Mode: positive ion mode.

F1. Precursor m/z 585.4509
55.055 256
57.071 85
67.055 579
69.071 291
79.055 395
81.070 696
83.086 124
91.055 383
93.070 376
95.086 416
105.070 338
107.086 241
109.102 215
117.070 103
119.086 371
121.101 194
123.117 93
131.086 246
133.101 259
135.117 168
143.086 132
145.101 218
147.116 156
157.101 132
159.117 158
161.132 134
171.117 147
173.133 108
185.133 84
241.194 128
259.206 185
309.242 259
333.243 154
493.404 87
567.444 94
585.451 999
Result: Ion formula probably C37H61O5+. Collision energy 27.5.

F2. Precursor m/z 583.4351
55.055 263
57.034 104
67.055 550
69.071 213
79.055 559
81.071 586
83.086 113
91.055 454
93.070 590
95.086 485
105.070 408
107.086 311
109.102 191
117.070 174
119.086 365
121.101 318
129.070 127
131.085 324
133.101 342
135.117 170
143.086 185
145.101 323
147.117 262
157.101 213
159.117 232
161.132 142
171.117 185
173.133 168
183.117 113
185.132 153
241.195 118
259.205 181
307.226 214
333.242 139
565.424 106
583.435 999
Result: Ion formula probably C37H59O5+. Collision energy 27.5.

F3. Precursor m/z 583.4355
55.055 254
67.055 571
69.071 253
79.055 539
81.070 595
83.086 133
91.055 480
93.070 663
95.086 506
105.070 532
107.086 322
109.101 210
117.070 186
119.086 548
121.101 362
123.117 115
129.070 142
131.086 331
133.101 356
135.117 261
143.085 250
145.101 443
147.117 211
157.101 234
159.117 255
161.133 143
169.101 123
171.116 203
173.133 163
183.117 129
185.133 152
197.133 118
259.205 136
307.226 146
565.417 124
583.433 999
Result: By mass alone: 119.086 C9H11+, 105.070 C8H9+, 93.070 C7H9+, 81.070 C6H9+, 79.055 C6H7+. Collision energy 27.5.

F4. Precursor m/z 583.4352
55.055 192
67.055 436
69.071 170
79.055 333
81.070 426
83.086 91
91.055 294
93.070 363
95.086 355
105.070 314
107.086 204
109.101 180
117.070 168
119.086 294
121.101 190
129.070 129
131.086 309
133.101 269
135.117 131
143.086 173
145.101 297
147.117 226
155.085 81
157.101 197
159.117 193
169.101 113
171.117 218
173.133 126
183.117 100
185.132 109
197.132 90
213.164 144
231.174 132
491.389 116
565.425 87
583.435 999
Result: Losses from the precursor: H2O to 565.425. By mass alone: 131.086 C10H11+, 105.070 C8H9+, 95.086 C7H11+, 93.070 C7H9+, 81.070 C6H9+. Collision energy 27.5.

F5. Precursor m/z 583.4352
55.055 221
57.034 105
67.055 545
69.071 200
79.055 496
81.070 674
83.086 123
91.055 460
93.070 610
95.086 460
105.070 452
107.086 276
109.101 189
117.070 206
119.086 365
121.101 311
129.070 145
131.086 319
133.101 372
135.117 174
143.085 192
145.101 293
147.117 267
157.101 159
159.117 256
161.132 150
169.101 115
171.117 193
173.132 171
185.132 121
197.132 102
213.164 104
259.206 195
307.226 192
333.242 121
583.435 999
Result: Ion formula probably C37H59O5+. Collision energy 27.5.

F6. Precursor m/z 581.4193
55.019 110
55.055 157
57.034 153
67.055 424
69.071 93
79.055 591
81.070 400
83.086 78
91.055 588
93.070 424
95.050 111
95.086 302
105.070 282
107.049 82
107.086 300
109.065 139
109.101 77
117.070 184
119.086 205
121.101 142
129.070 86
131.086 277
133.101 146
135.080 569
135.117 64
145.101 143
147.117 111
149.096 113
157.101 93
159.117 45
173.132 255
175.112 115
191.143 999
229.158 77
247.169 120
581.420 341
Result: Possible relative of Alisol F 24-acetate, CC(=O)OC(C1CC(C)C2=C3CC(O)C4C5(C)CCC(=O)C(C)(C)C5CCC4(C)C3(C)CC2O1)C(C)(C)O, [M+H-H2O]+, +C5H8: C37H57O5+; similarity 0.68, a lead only. Tentative formulas, best first: C37H57O5+, score 0.80. By mass alone: 135.080 C9H11O+, 93.070 C7H9+, 91.055 C7H7+, 81.070 C6H9+, 79.055 C6H7+. Collision energy 27.5.

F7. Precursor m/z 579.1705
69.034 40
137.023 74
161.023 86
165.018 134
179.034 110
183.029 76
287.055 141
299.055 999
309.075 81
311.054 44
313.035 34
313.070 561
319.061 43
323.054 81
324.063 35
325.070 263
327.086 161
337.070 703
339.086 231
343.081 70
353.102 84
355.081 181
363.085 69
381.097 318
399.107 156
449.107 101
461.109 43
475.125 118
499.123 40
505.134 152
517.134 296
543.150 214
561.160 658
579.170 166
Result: Tentatively Farobin a, CC1OC(c2c(OC3OC(CO)C(O)C(O)C3O)cc3oc(-c4ccc(O)c(O)c4)cc(=O)c3c2O)CC(O)C1O or a related isomer (C27H30O14, [M+H]+). Class: Flavonoids. Collision energy 27.5.

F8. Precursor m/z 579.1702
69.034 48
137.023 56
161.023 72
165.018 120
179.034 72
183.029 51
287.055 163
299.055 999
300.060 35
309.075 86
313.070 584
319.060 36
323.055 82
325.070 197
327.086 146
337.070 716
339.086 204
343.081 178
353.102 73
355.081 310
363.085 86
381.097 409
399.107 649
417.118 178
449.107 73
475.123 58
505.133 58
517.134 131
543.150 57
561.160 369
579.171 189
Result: Tentatively Farobin a, CC1OC(c2c(OC3OC(CO)C(O)C(O)C3O)cc3oc(-c4ccc(O)c(O)c4)cc(=O)c3c2O)CC(O)C1O or a related isomer (C27H30O14, [M+H]+). Class: Flavonoids. Collision energy 27.5.

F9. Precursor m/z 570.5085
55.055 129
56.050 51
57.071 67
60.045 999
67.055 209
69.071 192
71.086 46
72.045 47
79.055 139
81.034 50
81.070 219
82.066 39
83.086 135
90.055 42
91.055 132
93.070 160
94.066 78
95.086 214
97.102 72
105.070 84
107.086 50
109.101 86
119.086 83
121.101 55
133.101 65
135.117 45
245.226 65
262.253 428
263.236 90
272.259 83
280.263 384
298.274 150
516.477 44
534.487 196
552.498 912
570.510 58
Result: Ion C34H68NO5+, likely [M+H]+ of C34H67NO5; structure open. Collision energy 27.5.

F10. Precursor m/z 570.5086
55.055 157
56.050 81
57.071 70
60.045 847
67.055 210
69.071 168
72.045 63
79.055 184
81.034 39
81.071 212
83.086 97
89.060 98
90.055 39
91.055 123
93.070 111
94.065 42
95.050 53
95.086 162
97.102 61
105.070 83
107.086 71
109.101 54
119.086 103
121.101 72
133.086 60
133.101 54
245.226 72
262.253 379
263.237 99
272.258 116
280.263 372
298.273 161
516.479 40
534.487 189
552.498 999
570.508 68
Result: Ion C34H68NO5+, likely [M+H]+ of C34H67NO5; structure open. Collision energy 27.5.

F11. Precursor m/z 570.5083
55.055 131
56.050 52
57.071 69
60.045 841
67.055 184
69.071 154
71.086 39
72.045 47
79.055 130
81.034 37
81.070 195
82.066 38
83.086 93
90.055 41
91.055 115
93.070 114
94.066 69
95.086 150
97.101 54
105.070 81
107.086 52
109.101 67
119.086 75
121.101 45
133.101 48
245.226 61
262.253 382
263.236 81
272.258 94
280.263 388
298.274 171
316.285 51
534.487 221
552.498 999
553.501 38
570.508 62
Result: Ion C34H68NO5+, likely [M+H]+ of C34H67NO5; structure open. Collision energy 27.5.

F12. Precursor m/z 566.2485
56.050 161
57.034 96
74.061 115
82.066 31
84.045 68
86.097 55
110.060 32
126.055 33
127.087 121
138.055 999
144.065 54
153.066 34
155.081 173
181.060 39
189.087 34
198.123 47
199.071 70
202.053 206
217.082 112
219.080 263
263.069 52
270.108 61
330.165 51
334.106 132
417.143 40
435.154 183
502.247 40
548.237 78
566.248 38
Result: By mass alone: 155.081 C7H11N2O2+, 138.055 C7H8NO2+, 127.087 C6H11N2O+, 84.045 C4H6NO+, 74.061 C3H8NO+. Collision energy 27.5.

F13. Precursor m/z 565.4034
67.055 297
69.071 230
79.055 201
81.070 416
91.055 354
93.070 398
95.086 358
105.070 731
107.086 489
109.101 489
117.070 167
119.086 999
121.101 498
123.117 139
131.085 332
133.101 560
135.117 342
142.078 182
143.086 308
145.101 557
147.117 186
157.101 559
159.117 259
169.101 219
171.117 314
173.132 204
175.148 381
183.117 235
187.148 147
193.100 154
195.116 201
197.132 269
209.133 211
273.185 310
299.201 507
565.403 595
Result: Tentatively CC(C#CC1=C(C)CC(O)CC1(C)C)=CC=CC(C)=CC=CC=C(C)C=CC=C(C)C#CC1C(C)=CC(O)CC1(C)C or a related isomer (C40H52O2, [M+H]+). Class: Prenol lipids. Collision energy 27.5.
Possible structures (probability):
  violaxanthin, CC(C=CC=C(C)C=CC12OC1(C)CC(O)CC2(C)C)=CC=CC=C(C)C=CC=C(C)C=CC12OC1(C)CC(O)CC2(C)C as [M+H-2H2O]+ 0.05
  CC(C#CC1=C(C)CC(O)CC1(C)C)=CC=CC(C)=CC=CC=C(C)C=CC=C(C)C#CC1C(C)=CC(O)CC1(C)C as [M+H]+ 0.05
  something else 0.90

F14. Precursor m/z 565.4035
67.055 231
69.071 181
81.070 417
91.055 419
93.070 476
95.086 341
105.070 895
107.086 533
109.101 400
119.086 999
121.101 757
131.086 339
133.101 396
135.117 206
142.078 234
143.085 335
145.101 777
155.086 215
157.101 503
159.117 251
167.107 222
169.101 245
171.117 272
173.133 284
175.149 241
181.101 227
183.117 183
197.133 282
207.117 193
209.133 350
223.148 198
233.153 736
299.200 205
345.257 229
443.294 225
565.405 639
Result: Tentatively CC(C#CC1=C(C)CC(O)CC1(C)C)=CC=CC(C)=CC=CC=C(C)C=CC=C(C)C#CC1C(C)=CC(O)CC1(C)C or a related isomer (C40H52O2, [M+H]+). Class: Prenol lipids. Collision energy 27.5.
Possible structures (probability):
  violaxanthin, CC(C=CC=C(C)C=CC12OC1(C)CC(O)CC2(C)C)=CC=CC=C(C)C=CC=C(C)C=CC12OC1(C)CC(O)CC2(C)C as [M+H-2H2O]+ 0.05
  CC(C#CC1=C(C)CC(O)CC1(C)C)=CC=CC(C)=CC=CC=C(C)C=CC=C(C)C#CC1C(C)=CC(O)CC1(C)C as [M+H]+ 0.05
  something else 0.90

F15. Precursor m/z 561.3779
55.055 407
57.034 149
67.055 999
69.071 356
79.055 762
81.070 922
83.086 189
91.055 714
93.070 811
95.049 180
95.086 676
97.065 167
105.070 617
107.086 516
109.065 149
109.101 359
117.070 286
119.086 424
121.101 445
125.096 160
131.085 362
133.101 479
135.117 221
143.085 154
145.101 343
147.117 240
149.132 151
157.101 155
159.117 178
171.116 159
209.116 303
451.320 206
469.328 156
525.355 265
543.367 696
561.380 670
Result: Ion C33H53O7+, likely [M+H]+ of C33H52O7; structure open. Collision energy 27.5.

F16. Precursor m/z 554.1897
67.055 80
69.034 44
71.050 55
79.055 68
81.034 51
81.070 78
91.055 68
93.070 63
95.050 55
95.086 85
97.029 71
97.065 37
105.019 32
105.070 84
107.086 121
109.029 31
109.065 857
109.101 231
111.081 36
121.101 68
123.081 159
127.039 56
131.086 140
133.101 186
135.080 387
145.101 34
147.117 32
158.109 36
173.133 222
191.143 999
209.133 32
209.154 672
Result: Tentative formulas, best first: C22H36NO13S+, score 0.19. By mass alone: 173.133 C13H17+, 135.080 C9H11O+, 133.101 C10H13+, 109.101 C8H13+, 109.065 C7H9O+. Collision energy 27.5.

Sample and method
Study organism: Oenanthe javanica
Mass spectrometer: Q Exactive
Study: Reference metabolome of Oenanthe javanica, several tissues, redundant spectra removed
